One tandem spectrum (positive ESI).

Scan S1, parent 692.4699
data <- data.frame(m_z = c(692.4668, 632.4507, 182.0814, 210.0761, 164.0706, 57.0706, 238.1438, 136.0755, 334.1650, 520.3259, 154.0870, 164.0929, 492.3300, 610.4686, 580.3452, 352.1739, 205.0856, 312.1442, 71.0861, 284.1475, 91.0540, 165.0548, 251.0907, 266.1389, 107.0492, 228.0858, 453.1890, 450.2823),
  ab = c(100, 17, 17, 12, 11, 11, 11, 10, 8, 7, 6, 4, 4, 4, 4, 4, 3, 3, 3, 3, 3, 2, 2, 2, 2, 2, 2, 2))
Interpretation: Neutral losses: C2H4O2 to 632.4507. Fragments with one fitting formula: 91.0540 C7H7+, 71.0861 C5H11+, 57.0706 C4H9+. Commonly read as 91.0540 (benzyl or tropylium), though other structures fit. Candidate ion formulas, none certain: C39H66NO9+ (100% of fragment height). Elutes at 9.5 min.

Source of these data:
Mass spectrometer: Q Exactive Plus
State: OK
Material: backyard soil
Extract: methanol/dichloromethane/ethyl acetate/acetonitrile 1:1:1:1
Setting: city: Binger
Method: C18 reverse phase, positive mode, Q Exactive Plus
Study: Universtiy of Oklahoma USA soils 2019
Accession: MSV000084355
